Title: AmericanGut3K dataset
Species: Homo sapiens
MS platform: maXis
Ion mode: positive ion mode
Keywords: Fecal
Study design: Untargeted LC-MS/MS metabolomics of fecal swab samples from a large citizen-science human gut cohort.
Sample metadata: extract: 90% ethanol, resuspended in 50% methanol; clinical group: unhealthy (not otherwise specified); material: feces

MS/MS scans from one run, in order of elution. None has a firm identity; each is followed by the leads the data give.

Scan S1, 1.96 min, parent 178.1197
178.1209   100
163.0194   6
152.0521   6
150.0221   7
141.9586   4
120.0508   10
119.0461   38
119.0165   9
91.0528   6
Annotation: Best ion formula, uncertain: C9H17NNaO+. This scan alone may not settle the call.

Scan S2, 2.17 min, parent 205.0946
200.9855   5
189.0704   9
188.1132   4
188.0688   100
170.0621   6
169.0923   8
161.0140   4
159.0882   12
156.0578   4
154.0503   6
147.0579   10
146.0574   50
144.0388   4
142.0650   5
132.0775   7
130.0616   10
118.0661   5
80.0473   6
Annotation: Mass differences fit NH3 to 188.0688, CH2O2 to 159.0882.

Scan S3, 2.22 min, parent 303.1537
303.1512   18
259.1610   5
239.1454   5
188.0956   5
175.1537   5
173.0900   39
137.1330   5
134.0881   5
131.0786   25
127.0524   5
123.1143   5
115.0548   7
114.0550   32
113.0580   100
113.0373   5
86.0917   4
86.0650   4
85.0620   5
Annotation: By mass alone: 115.0548 C9H7+, 114.0550 C5H8NO2+.

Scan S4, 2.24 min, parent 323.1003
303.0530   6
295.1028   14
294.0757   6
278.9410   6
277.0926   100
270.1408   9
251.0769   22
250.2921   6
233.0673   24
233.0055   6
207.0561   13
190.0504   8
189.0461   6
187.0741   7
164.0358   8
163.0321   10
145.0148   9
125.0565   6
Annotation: Best ion formula, uncertain: C18H15N2O4+. This scan alone may not settle the call.

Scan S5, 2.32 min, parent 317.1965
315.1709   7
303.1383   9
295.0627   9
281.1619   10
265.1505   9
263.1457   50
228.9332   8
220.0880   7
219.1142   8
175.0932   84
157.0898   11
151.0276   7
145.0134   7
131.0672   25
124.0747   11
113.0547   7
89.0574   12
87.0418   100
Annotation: By mass alone: 145.0134 C5H5O5+.

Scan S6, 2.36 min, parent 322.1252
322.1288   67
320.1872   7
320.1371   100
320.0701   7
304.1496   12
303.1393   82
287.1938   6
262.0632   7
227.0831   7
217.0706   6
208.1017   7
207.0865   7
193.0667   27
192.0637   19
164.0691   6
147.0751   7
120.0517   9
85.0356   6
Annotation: By mass alone: 147.0751 C5H11N2O3+.

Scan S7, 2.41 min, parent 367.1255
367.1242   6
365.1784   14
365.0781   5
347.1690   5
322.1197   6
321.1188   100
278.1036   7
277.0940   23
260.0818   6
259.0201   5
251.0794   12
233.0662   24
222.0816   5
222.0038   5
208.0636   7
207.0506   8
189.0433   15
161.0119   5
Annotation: Mass differences fit CH2O2 to 321.1188. Ranked ion formulas (unconfirmed): C18H18F3N2O3+ 0.41.

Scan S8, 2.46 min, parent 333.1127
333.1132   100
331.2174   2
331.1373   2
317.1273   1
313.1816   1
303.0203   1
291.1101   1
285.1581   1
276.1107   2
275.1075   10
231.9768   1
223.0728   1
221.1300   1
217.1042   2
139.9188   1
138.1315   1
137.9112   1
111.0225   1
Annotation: Best ion formula, uncertain: C21H17O4+.
